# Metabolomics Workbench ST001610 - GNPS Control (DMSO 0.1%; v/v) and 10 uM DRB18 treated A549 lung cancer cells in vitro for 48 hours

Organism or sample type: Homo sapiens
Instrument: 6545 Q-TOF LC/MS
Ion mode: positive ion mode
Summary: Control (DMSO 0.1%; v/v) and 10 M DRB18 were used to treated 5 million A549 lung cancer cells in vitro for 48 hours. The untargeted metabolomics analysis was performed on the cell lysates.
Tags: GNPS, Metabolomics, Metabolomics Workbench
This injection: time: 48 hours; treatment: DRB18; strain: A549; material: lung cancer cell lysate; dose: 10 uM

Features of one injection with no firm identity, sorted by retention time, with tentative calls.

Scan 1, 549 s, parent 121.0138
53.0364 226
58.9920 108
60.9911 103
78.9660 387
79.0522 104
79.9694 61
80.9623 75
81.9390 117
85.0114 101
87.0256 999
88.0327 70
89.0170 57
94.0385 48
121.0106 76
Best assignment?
Losses from the precursor: H2S to 87.0256, C3H6 to 78.9660, C2H4O2 to 60.9911.

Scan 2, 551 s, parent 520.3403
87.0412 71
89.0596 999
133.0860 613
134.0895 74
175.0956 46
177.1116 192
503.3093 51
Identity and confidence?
Low-mass fragments fit 133.0860 C6H13O3+, 89.0596 C4H9O2+.

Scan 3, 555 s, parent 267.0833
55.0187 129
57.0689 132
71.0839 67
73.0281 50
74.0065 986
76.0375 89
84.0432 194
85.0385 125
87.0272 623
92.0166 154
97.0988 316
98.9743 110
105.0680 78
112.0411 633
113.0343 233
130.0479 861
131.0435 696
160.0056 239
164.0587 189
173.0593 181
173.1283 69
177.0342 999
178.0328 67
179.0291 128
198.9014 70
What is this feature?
Low-mass fragments fit 113.0343 C4H5N2O2+, 73.0281 C3H5O2+.

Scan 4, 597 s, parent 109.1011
55.0528 72
67.0534 999 C5H7+ loss of C3H6
68.9836 41
69.0703 110 C5H9+ loss of C3H4
79.0521 105
81.0693 202 C6H9+ loss of C2H4
81.9364 49
91.0535 49
95.0107 49
105.0680 68
109.1014 486 C8H13+ (precursor)
Best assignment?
Ion formula probably C8H13+. The call may need more than this one scan. Estimated probability 0.72.

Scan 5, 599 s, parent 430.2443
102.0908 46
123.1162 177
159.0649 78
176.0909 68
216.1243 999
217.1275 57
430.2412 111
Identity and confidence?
Low-mass fragments fit 159.0649 C7H11O4+, 123.1162 C9H15+.

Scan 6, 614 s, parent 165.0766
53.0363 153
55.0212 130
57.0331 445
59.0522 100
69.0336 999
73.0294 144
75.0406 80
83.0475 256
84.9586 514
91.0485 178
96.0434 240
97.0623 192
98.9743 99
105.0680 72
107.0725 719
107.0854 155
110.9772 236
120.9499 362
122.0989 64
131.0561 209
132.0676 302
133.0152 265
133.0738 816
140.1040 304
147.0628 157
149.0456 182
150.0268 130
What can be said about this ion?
The ion is C6H13O5+. This scan alone may not settle the call.

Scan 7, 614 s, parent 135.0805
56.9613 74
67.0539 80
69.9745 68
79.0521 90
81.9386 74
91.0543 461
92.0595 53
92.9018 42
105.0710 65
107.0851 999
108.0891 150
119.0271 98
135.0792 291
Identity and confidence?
Losses from the precursor: CO to 107.0851. Formula candidates: C9H11O+ (42% of fragment height). If C9H11O+: peaks explained: 107.0851 C8H11+, 91.0543 C7H7+, 67.0539 C5H7+. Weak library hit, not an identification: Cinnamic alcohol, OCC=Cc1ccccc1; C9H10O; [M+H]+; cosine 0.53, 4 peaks.

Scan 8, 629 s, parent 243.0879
74.0208 24
117.0551 13
119.0837 43
139.0529 13
145.0758 39 C9H9N2+ loss of C3H2N2O2
172.0872 249 C10H10N3+ loss of C2HNO2
173.0824 13 C9H9N4+ loss of C3H2O2
198.0654 244 C11H8N3O+ loss of CH3NO
198.1801 32
199.0673 41
200.0831 81
201.0823 18
216.0734 25
225.0797 57
226.0571 23
228.1618 77
233.8249 13
243.0867 999 C12H11N4O2+ (precursor)
What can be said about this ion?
[M+H]+ of C12H10N4O2; a weak lead is lumichrome, Cc1cc2nc3[nH]c(=O)[nH]c(=O)c3nc2cc1C or something close to it. Likely class: Pteridines and derivatives. This scan alone may not settle the call. Estimated probability 0.54.
Ranked candidates for C12H10N4O2 [M+H]+: 24% lumichrome, Cc1cc2nc3[nH]c(=O)[nH]c(=O)c3nc2cc1C; 3% 9,10-dimethylbenzo[g]pteridine-2,4-dione, Cc1cccc2nc3c(=O)[nH]c(=O)nc-3n(C)c12; 73% not listed
